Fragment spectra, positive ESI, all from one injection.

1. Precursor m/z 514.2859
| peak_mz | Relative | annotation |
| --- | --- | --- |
| 335.2371 | 100 | C24H31O+ |
| 478.2627 | 54 | C26H40NO5S+ |
| 460.2519 | 42 | C26H38NO4S+ |
| 317.2269 | 38 | C24H29+ |
| 353.2482 | 34 | C24H33O2+ |
| 496.2739 | 33 | C26H42NO6S+ |
| 126.0223 | 26 | C2H8NO3S+ |
| 227.1433 | 21 | C16H19O+ |
| 253.1588 | 18 | C18H21O+ |
| 209.1325 | 16 | C16H17+ |
| 235.1475 | 16 | C18H19+ |
| 199.1482 | 13 | C15H19+ |
| 307.2421 | 11 | C23H31+ |
| 225.1630 | 8 |  |
| 183.1170 | 7 | C14H15+ |
| 197.1326 | 6 | C15H17+ |
| 208.0644 | 6 | C7H14NO4S+ |
| 378.1738 | 6 |  |
Assignment: [M+H]+ of C26H43NO7S; best candidate, uncertain: 7-oxo-taurodeoxycholate, CC(CCC(=O)NCCS(=O)(=O)O)C1CCC2C3C(=O)CC4CC(O)CCC4(C)C3CC(O)C12C. Class: Steroids and steroid derivatives. Confidence 0.53. tR 5.7 min.
Candidates for C26H43NO7S [M+H]+, with the chance of each: 53% 7-oxo-taurodeoxycholate, CC(CCC(=O)NCCS(=O)(=O)O)C1CCC2C3C(=O)CC4CC(O)CCC4(C)C3CC(O)C12C | 47% other

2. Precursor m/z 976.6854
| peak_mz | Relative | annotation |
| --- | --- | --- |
| 426.3006 | 100 | C27H40NO3+ |
| 337.2527 | 50 | C24H33O+ |
| 444.3112 | 49 | C27H42NO4+ |
| 480.3323 | 45 | C27H46NO6+ |
| 319.2422 | 22 | C24H31+ |
| 90.0555 | 21 | C3H8NO2+ |
| 462.3218 | 20 | C27H44NO5+ |
| 209.1326 | 10 | C16H17+ |
| 227.1434 | 7 | C16H19O+ |
| 172.0969 | 6 | C8H14NO3+ |
| 213.1639 | 6 | C16H21+ |
| 227.1788 | 4 | C17H23+ |
| 199.1483 | 3 |  |
| 225.1640 | 3 |  |
| 211.1485 | 2 |  |
| 241.1951 | 2 |  |
| 159.1170 | 2 |  |
Assignment: Tentative composition C54H94N3O12+. This ion alone may not settle the call. Confidence 0.86. tR 5.7 min.

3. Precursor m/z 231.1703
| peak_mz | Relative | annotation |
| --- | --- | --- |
| 86.0971 | 100 | C5H12N+ |
| 86.0607 | 15 | C4H8NO+ |
| 231.1709 | 12 | C11H23N2O3+ (precursor) |
| 199.1080 | 11 |  |
| 132.1022 | 9 | C6H14NO2+ |
| 185.1655 | 5 | C10H21N2O+ |
| 118.0867 | 3 |  |
| 130.0503 | 2 |  |
Assignment: Tentatively H-Ile-Val-OH, CCC(C)C(N)C(=O)NC(C(=O)O)C(C)C or a related isomer (C11H22N2O3, [M+H]+). Class: Carboxylic acids and derivatives. Confidence 0.55. tR 5.8 min.
Candidates for C11H22N2O3 [M+H]+, with the chance of each: 25% H-Ile-Val-OH, CCC(C)C(N)C(=O)NC(C(=O)O)C(C)C | 6% Leucylvaline, CC(C)CC(N)C(=O)NC(C(=O)O)C(C)C | 69% other

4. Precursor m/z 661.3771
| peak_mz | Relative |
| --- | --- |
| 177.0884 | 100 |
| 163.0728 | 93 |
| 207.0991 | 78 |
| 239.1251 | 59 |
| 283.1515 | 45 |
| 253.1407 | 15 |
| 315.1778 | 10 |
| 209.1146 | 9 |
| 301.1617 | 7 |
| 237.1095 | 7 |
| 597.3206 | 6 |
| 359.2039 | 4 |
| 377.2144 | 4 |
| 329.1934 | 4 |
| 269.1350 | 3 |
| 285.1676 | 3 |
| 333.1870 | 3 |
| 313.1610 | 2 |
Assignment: No confident match or formula. tR 5.9 min.

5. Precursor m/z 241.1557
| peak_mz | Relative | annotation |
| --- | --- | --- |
| 241.1548 | 100 | C12H21N2O3+ (precursor) |
| 100.0762 | 77 | C5H10NO+ |
| 181.1336 | 49 | C10H17N2O+ |
| 209.1288 | 21 | C11H17N2O2+ |
| 98.0606 | 17 | C5H8NO+ |
| 128.0709 | 12 | C6H10NO2+ |
| 213.1599 | 12 | C11H21N2O2+ |
| 181.0981 | 9 | C9H13N2O2+ |
| 209.0938 | 7 |  |
| 153.1387 | 5 | C9H17N2+ |
| 125.0713 | 4 | C6H9N2O+ |
| 86.0970 | 4 | C5H12N+ |
| 195.1131 | 4 | C10H15N2O2+ |
| 114.0918 | 4 | C6H12NO+ |
| 200.1483 | 3 |  |
| 223.1084 | 2 |  |
| 223.1697 | 2 |  |
| 130.0502 | 2 |  |
Assignment: Ion C12H21N2O3+, likely [M+H]+ of C12H20N2O3; structure open. Confidence 0.86. tR 5.9 min.
Candidates for C12H20N2O3 [M+H]+, with the chance of each: 21% Gallaecimonamide B, COC12CCCN1C(=O)C(CC(C)C)NC2=O | 13% Methylcordysinin A, COC1CCC2C(=O)NC(CC(C)C)C(=O)N12 | 66% other

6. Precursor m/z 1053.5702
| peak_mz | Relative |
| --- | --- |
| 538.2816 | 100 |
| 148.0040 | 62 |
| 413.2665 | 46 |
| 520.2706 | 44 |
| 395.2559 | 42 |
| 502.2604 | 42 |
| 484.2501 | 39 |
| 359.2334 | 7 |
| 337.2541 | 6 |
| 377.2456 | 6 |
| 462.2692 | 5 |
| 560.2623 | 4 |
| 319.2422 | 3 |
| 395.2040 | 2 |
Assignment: Ion formula C52H90N2NaO14S2+; adduct and structure open. Confidence 1.00. tR 6.0 min.

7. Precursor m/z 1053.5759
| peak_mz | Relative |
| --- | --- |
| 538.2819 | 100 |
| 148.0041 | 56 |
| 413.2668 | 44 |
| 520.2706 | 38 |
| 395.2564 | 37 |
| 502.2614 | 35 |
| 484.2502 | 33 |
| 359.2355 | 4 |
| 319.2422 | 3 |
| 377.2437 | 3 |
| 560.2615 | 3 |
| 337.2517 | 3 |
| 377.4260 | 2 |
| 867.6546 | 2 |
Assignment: Ion formula C52H90N2NaO14S2+; adduct and structure open. Class: Steroids and steroid derivatives. Confidence 1.00. tR 6.0 min.

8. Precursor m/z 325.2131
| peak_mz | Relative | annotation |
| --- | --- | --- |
| 152.1072 | 100 | C9H14NO+ |
| 212.1283 | 21 | C11H18NO3+ |
| 86.0971 | 18 | C5H12N+ |
| 184.1334 | 16 | C10H18NO2+ |
| 325.2141 | 13 | C17H29N2O4+ (precursor) |
| 154.1228 | 12 | C9H16NO+ |
| 180.1021 | 12 | C10H14NO2+ |
| 152.0711 | 11 | C8H10NO2+ |
| 146.1177 | 10 | C7H16NO2+ |
| 96.0449 | 9 | C5H6NO+ |
| 86.0607 | 7 | C4H8NO+ |
| 166.1228 | 6 | C10H16NO+ |
| 156.0658 | 5 | C7H10NO3+ |
| 128.0709 | 5 | C6H10NO2+ |
| 180.0659 | 5 | C9H10NO3+ |
| 98.0606 | 5 | C5H8NO+ |
| 124.1123 | 4 | C8H14N+ |
| 170.1177 | 3 |  |
Assignment: Tentative composition C17H29N2O4+. Confidence 0.76. tR 6.0 min.

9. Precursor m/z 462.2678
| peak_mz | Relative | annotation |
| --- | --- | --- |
| 462.2671 | 100 | C26H40NO4S+ (precursor) |
| 337.2528 | 88 | C24H33O+ |
| 126.0223 | 68 | C2H8NO3S+ |
| 319.2422 | 47 | C24H31+ |
| 209.1328 | 35 | C16H17+ |
| 227.1434 | 24 | C16H19O+ |
| 90.0556 | 23 | C3H8NO2+ |
| 213.1639 | 21 | C16H21+ |
| 208.0641 | 19 | C7H14NO4S+ |
| 199.1485 | 18 | C15H19+ |
| 159.1171 | 16 | C12H15+ |
| 227.1790 | 13 | C17H23+ |
| 241.1950 | 10 | C18H25+ |
| 225.1642 | 10 | C17H21+ |
| 185.1329 | 10 | C14H17+ |
| 245.1287 | 10 |  |
| 157.1011 | 9 | C12H13+ |
| 211.1481 | 9 | C16H19+ |
Assignment: Tentative composition C26H40NO4S+. Confidence 0.64. tR 6.0 min.

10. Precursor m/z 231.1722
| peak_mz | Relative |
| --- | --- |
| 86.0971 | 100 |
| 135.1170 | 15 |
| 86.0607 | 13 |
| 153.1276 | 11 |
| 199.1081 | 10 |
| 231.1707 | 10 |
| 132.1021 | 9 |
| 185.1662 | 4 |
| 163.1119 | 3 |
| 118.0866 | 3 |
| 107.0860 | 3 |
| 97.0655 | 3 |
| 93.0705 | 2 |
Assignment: Fragments with one fitting formula: 153.1276 C10H17O+, 135.1170 C10H15+, 132.1021 C6H14NO2+, 86.0971 C5H12N+, 86.0607 C4H8NO+. Commonly read as 86.0971 (leucine or isoleucine immonium), though other structures fit. tR 6.0 min.

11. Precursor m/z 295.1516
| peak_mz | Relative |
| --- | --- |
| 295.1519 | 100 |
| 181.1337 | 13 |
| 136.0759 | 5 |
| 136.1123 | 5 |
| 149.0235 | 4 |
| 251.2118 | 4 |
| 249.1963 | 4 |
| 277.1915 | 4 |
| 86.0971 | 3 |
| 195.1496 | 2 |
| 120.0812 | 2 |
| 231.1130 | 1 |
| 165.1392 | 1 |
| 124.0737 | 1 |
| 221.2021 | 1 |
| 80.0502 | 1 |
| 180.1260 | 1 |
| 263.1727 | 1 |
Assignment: Fragments with one fitting formula: 165.1392 C10H17N2+, 136.1123 C9H14N+, 136.0759 C8H10NO+, 120.0812 C8H10N+, 86.0971 C5H12N+, 80.0502 C5H6N+. Commonly read as 136.0759 (tyrosine immonium), 120.0812 (phenylalanine immonium), 86.0971 (leucine or isoleucine immonium), though other structures fit. Ranked ion formulas (unconfirmed): C12H19N6O3+ (score 0.09, explains 67%). tR 6.1 min.

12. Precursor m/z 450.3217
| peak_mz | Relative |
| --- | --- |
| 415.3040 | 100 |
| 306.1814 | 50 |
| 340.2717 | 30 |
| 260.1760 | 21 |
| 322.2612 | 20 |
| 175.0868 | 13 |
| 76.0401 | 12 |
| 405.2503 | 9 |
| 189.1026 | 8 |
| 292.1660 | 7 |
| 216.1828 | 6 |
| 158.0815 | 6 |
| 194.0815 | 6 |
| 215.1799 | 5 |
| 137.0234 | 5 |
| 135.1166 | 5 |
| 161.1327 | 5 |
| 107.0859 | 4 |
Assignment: Ion formula C26H44NO5+; adduct and structure open. This scan alone may not settle the call. tR 6.1 min.

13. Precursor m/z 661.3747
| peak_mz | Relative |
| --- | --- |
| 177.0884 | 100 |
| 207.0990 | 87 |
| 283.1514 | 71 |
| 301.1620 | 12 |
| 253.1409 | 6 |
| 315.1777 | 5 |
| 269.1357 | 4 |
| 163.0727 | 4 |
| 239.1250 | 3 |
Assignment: Ranked ion formulas (unconfirmed): C31H58NaO13+ (score 0.24, explains 98%); C38H54NaO8+ (score 0.10, explains 98%). tR 6.1 min.

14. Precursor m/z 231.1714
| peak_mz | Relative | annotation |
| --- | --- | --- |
| 86.0970 | 100 | C5H12N+ |
| 86.0607 | 12 | C4H8NO+ |
| 231.1722 | 12 | C11H23N2O3+ (precursor) |
| 199.1079 | 9 |  |
| 132.1021 | 8 | C6H14NO2+ |
| 185.1653 | 5 | C10H21N2O+ |
| 135.1170 | 4 |  |
| 153.1274 | 3 |  |
| 118.0865 | 3 |  |
Assignment: Tentatively H-Ile-Val-OH, CCC(C)C(N)C(=O)NC(C(=O)O)C(C)C or a related isomer (C11H22N2O3, [M+H]+). Confidence 0.55. tR 6.1 min.
Candidates for C11H22N2O3 [M+H]+, with the chance of each: 25% H-Ile-Val-OH, CCC(C)C(N)C(=O)NC(C(=O)O)C(C)C | 6% Leucylvaline, CC(C)CC(N)C(=O)NC(C(=O)O)C(C)C | 69% other

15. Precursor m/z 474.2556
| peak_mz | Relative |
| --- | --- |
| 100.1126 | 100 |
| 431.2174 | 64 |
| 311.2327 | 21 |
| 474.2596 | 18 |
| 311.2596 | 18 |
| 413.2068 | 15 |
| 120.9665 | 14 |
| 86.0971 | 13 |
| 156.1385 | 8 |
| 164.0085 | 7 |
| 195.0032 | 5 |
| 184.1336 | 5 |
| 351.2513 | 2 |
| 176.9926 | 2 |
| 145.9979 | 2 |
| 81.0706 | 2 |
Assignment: Fragments with one fitting formula: 156.1385 C9H18NO+, 100.1126 C6H14N+, 86.0971 C5H12N+. tR 6.3 min.

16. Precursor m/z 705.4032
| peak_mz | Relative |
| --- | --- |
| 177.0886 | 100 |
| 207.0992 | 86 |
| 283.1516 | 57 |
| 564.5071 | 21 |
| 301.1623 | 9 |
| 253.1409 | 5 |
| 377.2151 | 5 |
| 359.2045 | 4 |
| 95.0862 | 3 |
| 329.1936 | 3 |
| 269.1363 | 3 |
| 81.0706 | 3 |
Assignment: Ranked ion formulas (unconfirmed): C33H62NaO14+ (score 0.38, explains 89%). tR 6.3 min.

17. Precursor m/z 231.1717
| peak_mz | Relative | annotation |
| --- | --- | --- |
| 86.0971 | 100 | C5H12N+ |
| 139.1119 | 20 | C9H15O+ |
| 121.1015 | 18 | C9H13+ |
| 217.1438 | 15 |  |
| 231.1710 | 13 | C11H23N2O3+ (precursor) |
| 163.1483 | 12 |  |
| 86.0607 | 10 | C4H8NO+ |
| 132.1021 | 9 | C6H14NO2+ |
| 199.1080 | 8 |  |
| 81.0706 | 8 | C6H9+ |
| 181.1588 | 7 |  |
| 97.1018 | 6 | C7H13+ |
| 107.0860 | 6 | C8H11+ |
| 93.0705 | 5 | C7H9+ |
| 185.1651 | 5 | C10H21N2O+ |
| 83.0863 | 4 | C6H11+ |
| 149.0965 | 4 | C10H13O+ |
| 95.0861 | 4 |  |
Assignment: Ion C11H23N2O3+, likely [M+H]+ of C11H22N2O3; structure open. Confidence 0.85. tR 6.4 min.

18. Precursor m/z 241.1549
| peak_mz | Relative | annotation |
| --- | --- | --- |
| 241.1547 | 100 | C12H21N2O3+ (precursor) |
| 100.0762 | 75 | C5H10NO+ |
| 200.2011 | 70 |  |
| 181.1337 | 46 | C10H17N2O+ |
| 209.1286 | 21 | C11H17N2O2+ |
| 98.0606 | 16 | C5H8NO+ |
| 128.0708 | 13 | C6H10NO2+ |
| 213.1599 | 11 | C11H21N2O2+ |
| 181.0979 | 9 | C9H13N2O2+ |
| 209.0929 | 6 |  |
| 195.1130 | 6 | C10H15N2O2+ |
| 125.0713 | 4 | C6H9N2O+ |
| 114.0916 | 4 | C6H12NO+ |
| 86.0970 | 4 | C5H12N+ |
| 88.0763 | 4 | C4H10NO+ |
| 200.1498 | 4 |  |
| 153.1388 | 3 | C9H17N2+ |
| 223.1079 | 3 |  |
Assignment: Ion C12H21N2O3+, likely [M+H]+ of C12H20N2O3; structure open. Confidence 0.78. tR 6.4 min.
Candidates for C12H20N2O3 [M+H]+, with the chance of each: 13% Methylcordysinin A, COC1CCC2C(=O)NC(CC(C)C)C(=O)N12 | 12% Gallaecimonamide B, COC12CCCN1C(=O)C(CC(C)C)NC2=O | 75% other

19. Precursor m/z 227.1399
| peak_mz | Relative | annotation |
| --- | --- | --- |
| 227.1393 | 100 | C11H19N2O3+ (precursor) |
| 86.0970 | 66 | C5H12N+ |
| 86.0607 | 20 | C4H8NO+ |
| 181.1338 | 11 | C10H17N2O+ |
| 100.0762 | 11 | C5H10NO+ |
| 199.1442 | 10 | C10H19N2O2+ |
| 181.1590 | 9 |  |
| 182.1541 | 8 |  |
| 114.0553 | 7 | C5H8NO2+ |
| 181.0975 | 7 | C9H13N2O2+ |
| 167.1181 | 7 | C9H15N2O+ |
| 114.0917 | 7 | C6H12NO+ |
| 153.1387 | 6 | C9H17N2+ |
| 154.1591 | 5 |  |
| 199.1806 | 5 |  |
| 195.1134 | 4 | C10H15N2O2+ |
| 209.1540 | 4 |  |
| 97.0654 | 3 | C6H9O+ |
Assignment: Ion C11H19N2O3+, likely [M+H]+ of C11H18N2O3; structure open. Confidence 0.83. tR 6.5 min.
Candidates for C11H18N2O3 [M+H]+, with the chance of each: 15% cyclo(L-Leu-L-4-Hyp), CC(C)CC1NC(=O)C2CC(O)CN2C1=O | 11% CC(C)CC1NC(=O)C2C(O)CCN2C1=O | 6% CCC(C)C1NC(=O)C2CC(O)CN2C1=O | 4% CCC(C)C1NC(=O)C2C(O)CCN2C1=O | 3% CC(C)CC1N=C(O)C2CCC(O)N2C1=O | 61% other

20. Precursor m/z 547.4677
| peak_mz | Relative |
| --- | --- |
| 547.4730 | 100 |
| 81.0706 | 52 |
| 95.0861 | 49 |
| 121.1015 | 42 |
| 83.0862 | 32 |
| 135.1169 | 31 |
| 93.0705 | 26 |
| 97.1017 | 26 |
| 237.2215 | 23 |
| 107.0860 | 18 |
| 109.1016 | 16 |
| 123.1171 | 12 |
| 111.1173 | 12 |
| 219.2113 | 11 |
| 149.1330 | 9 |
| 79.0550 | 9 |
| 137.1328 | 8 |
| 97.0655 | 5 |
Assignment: Fragments with one fitting formula: 149.1330 C11H17+, 137.1328 C10H17+, 135.1169 C10H15+, 123.1171 C9H15+, 121.1015 C9H13+, 111.1173 C8H15+, 109.1016 C8H13+, 107.0860 C8H11+, 97.1017 C7H13+, 97.0655 C6H9O+, 95.0861 C7H11+, 93.0705 C7H9+, 83.0862 C6H11+, 81.0706 C6H9+, 79.0550 C6H7+. Ranked ion formulas (unconfirmed): C30H63N2O6+ (score 0.19, explains 100%). tR 6.5 min.

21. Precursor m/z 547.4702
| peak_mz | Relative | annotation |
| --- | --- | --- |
| 547.4724 | 100 | C35H63O4+ (precursor) |
| 81.0705 | 43 | C6H9+ |
| 95.0861 | 36 | C7H11+ |
| 83.0862 | 32 | C6H11+ |
| 121.1016 | 29 | C9H13+ |
| 135.1170 | 29 | C10H15+ |
| 97.1016 | 22 | C7H13+ |
| 237.2215 | 21 | C16H29O+ |
| 93.0706 | 17 | C7H9+ |
| 123.1172 | 15 | C9H15+ |
| 109.1019 | 15 | C8H13+ |
| 107.0859 | 14 | C8H11+ |
| 79.0550 | 11 | C6H7+ |
| 149.1325 | 11 | C11H17+ |
| 111.1173 | 9 | C8H15+ |
| 137.1326 | 6 | C10H17+ |
| 219.2113 | 6 | C16H27+ |
| 163.1486 | 4 | C12H19+ |
Assignment: Tentative composition C35H63O4+. tR 6.6 min.

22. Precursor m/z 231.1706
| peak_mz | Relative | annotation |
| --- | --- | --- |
| 86.0971 | 100 | C5H12N+ |
| 231.1714 | 12 | C11H23N2O3+ (precursor) |
| 86.0607 | 12 | C4H8NO+ |
| 199.1079 | 10 |  |
| 132.1021 | 8 | C6H14NO2+ |
| 185.1654 | 5 | C10H21N2O+ |
| 118.0867 | 3 |  |
Assignment: Tentatively H-Ile-Val-OH, CCC(C)C(N)C(=O)NC(C(=O)O)C(C)C or a related isomer (C11H22N2O3, [M+H]+). Confidence 0.55. tR 6.6 min.
Candidates for C11H22N2O3 [M+H]+, with the chance of each: 25% H-Ile-Val-OH, CCC(C)C(N)C(=O)NC(C(=O)O)C(C)C | 6% Leucylvaline, CC(C)CC(N)C(=O)NC(C(=O)O)C(C)C | 69% other

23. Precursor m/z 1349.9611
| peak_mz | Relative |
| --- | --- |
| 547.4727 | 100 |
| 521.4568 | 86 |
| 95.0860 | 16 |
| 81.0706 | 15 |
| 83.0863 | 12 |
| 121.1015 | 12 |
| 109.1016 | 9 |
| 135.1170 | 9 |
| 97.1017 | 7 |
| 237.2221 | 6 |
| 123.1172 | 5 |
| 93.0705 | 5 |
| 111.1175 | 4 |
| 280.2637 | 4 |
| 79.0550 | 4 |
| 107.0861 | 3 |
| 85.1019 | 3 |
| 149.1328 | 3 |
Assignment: Ion formula C70H140N2NaO16P2+; adduct and structure open. This ion alone may not settle the call. Much of the strong signal is not assigned to this ion. tR 6.7 min.

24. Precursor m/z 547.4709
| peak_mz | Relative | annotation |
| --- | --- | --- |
| 547.4707 | 100 | C35H63O4+ (precursor) |
| 81.0705 | 51 | C6H9+ |
| 95.0862 | 40 | C7H11+ |
| 135.1170 | 33 | C10H15+ |
| 121.1016 | 30 | C9H13+ |
| 83.0862 | 29 | C6H11+ |
| 93.0704 | 22 | C7H9+ |
| 97.1017 | 21 | C7H13+ |
| 109.1018 | 19 | C8H13+ |
| 237.2212 | 18 | C16H29O+ |
| 107.0860 | 13 | C8H11+ |
| 79.0550 | 13 | C6H7+ |
| 149.1327 | 11 | C11H17+ |
| 123.1171 | 11 | C9H15+ |
| 111.1171 | 10 | C8H15+ |
| 137.1325 | 7 | C10H17+ |
| 219.2112 | 6 | C16H27+ |
| 97.0654 | 5 | C6H9O+ |
Assignment: Tentative composition C35H63O4+. tR 6.7 min.

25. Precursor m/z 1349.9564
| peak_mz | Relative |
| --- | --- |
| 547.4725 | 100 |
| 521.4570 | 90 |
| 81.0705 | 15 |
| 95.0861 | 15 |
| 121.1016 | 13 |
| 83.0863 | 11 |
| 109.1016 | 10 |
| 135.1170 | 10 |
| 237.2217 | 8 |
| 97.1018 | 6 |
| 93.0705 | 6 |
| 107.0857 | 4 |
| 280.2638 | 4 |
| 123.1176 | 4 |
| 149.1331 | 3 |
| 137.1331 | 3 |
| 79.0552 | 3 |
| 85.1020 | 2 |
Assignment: Ion formula C70H140N2NaO16P2+; adduct and structure open. This ion alone may not settle the call. Much of the strong signal is not assigned to this ion. tR 6.7 min.

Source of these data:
Organism: Alteromonas
MS platform: Q Exactive
Extract: PPL SPE, acidified to pH 2
Genotype: wild type
Medium: iron-supplemented medium
Data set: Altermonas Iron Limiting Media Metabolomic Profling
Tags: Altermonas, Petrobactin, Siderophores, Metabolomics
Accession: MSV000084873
